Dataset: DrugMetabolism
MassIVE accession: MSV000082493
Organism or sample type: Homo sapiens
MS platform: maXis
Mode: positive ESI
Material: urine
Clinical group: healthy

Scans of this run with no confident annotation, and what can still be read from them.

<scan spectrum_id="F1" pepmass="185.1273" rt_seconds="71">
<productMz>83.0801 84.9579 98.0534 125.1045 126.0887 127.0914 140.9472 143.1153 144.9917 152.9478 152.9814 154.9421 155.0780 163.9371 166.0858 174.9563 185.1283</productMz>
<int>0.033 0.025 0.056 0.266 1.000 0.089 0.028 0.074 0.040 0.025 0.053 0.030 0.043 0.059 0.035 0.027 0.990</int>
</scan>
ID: Precursor loses C2H4O2 to 125.1045. Ion formula C9H17N2O2+; adduct and structure open. This scan alone may not settle the call. Estimated probability 0.97.
Possible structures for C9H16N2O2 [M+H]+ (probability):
- N-[3-(2-oxopyrrolidin-1-yl)propyl]acetamide, CC(=O)NCCCN1CCCC1=O, p=0.41
- something else, p=0.59

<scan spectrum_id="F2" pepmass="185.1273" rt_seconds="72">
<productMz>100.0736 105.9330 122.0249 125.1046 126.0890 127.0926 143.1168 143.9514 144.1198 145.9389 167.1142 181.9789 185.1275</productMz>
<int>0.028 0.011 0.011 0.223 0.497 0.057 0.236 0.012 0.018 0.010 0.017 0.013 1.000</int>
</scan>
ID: Precursor loses C2H2O to 143.1168, C2H4O2 to 125.1046. [M+H]+ of C9H16N2O2, probably N-[3-(2-oxopyrrolidin-1-yl)propyl]acetamide, CC(=O)NCCCN1CCCC1=O. This scan alone may not settle the call. Estimated probability 0.72.
Possible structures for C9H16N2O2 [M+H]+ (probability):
- N-[3-(2-oxopyrrolidin-1-yl)propyl]acetamide, CC(=O)NCCCN1CCCC1=O, p=0.72
- something else, p=0.28

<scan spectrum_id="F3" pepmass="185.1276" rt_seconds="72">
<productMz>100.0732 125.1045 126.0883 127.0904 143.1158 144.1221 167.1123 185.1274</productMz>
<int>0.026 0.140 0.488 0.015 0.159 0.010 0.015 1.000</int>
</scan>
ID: Precursor loses C2H2O to 143.1158, C2H4O2 to 125.1045. Ion formula C9H17N2O2+; adduct and structure open. This scan alone may not settle the call.

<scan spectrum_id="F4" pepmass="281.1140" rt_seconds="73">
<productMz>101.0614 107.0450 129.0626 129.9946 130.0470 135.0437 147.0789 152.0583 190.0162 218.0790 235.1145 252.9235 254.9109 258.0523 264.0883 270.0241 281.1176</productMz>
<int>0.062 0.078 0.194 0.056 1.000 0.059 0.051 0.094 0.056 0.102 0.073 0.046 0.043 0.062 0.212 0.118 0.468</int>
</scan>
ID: Best ion formula, uncertain: C13H17N2O5+. This scan alone may not settle the call. Some main peaks are unassigned, so the spectrum may be mixed.

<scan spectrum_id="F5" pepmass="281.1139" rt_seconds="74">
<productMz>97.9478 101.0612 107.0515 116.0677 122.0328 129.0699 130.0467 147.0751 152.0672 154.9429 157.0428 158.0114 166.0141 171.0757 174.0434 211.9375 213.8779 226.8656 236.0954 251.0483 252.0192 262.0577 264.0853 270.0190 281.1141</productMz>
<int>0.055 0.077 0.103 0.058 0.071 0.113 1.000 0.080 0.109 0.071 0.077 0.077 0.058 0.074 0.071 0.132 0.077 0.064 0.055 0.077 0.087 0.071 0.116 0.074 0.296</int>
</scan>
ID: Precursor loses NH3 to 264.0853. Peaks explained: 264.0853 C13H14NO5+, 129.0699 C10H9+. Likely formula C13H16N2O5 ([M+H]+, ion C13H17N2O5+). Some main peaks are unassigned, so the spectrum may be mixed.

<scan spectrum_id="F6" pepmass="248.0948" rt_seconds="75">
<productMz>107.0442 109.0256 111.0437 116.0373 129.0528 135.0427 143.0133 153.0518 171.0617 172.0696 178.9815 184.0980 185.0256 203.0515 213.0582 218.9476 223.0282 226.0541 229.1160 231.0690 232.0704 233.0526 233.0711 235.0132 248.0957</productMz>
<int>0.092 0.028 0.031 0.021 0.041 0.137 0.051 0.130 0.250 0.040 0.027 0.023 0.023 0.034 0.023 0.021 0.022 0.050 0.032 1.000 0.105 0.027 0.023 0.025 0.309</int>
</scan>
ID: Best ion formula, uncertain: C10H18NO4S+. This scan alone may not settle the call. Estimated probability 0.84.

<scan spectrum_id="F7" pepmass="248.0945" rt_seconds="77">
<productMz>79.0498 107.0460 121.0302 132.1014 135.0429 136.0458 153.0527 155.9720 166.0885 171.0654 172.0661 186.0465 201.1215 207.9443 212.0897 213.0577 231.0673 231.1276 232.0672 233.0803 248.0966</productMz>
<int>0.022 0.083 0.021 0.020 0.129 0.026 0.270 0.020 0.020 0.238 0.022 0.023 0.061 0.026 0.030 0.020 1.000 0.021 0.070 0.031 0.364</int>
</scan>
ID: Precursor loses NH3 to 231.0673. Best ion formula, uncertain: C10H18NO4S+. This scan alone may not settle the call. Estimated probability 0.84.

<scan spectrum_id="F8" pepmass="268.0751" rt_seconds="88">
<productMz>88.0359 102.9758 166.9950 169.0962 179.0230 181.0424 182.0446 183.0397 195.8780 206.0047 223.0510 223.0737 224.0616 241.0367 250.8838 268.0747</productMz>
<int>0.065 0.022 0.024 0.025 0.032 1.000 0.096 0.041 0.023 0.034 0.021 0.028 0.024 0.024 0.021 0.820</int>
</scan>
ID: [M+H]+ of C11H13N3O3S; best candidate, uncertain: COc1ccc2nc(SCC(N)C(=O)O)[nH]c2c1. Estimated probability 0.70.
Possible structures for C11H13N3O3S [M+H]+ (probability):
- COc1ccc2nc(SCC(N)C(=O)O)[nH]c2c1, p=0.70
- something else, p=0.30

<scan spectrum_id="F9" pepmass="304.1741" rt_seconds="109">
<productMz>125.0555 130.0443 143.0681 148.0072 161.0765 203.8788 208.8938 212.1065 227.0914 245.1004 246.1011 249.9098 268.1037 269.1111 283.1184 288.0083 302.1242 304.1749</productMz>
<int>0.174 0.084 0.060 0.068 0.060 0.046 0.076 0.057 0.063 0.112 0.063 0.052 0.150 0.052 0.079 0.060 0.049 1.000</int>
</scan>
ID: Precursor loses C3H9N to 245.1004. Best ion formula, uncertain: C14H26NO6+. This scan alone may not settle the call.

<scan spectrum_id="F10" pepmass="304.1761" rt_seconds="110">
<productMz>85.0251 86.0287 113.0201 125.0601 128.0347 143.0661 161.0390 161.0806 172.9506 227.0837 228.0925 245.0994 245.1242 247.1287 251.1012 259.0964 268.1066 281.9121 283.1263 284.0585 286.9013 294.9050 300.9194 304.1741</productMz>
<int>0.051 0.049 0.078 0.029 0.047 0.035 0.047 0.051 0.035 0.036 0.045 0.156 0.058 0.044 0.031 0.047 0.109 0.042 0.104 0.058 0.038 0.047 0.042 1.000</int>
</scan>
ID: Precursor loses C3H9N to 245.0994. Best ion formula, uncertain: C14H26NO6+. This scan alone may not settle the call.

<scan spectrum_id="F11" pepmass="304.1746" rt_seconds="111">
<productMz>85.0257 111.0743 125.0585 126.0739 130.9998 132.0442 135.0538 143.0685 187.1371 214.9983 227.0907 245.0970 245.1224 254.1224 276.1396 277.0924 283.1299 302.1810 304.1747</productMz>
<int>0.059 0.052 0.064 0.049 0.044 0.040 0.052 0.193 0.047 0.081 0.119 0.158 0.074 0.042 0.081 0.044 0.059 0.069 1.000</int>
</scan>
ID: Precursor loses C2H4 to 276.1396. Best ion formula, uncertain: C14H26NO6+. This scan alone may not settle the call.

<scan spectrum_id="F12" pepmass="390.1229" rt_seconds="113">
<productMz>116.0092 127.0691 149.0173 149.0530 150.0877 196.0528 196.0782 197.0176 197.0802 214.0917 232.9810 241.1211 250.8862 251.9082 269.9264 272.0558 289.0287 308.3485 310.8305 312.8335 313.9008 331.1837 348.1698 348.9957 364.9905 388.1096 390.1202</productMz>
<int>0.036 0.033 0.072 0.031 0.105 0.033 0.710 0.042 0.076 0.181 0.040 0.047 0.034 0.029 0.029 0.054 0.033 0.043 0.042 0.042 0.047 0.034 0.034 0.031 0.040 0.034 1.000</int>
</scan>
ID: Precursor loses C6H8O6 to 214.0917. Best ion formula, uncertain: C16H24NO8S+. This scan alone may not settle the call. Estimated probability 0.75.

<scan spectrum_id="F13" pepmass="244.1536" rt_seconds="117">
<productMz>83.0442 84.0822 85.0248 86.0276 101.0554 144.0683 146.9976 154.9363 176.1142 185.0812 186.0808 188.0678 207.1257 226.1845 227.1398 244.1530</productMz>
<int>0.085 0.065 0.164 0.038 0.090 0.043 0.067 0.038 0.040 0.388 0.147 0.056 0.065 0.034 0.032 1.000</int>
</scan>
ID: Ion formula C12H22NO4+; adduct and structure open.

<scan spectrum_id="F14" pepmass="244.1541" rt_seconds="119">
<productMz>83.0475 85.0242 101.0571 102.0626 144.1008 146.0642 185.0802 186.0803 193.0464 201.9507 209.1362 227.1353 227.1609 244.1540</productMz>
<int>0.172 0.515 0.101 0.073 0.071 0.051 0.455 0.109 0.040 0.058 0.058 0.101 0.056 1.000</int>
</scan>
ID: Precursor loses C3H9N to 185.0802. Fragments: 185.0802 C9H13O4+, 144.1008 C7H14NO2+, 83.0475 C5H7O+. Ion formula C12H22NO4+; adduct and structure open.

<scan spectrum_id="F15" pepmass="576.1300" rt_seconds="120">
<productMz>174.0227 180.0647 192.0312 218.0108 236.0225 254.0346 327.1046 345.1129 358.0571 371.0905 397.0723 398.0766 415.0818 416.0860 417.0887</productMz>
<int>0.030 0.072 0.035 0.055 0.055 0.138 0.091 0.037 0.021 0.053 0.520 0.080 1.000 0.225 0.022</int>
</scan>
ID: Ranked ion formulas (unconfirmed): C30H26NO9S+ (100% of fragment height). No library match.
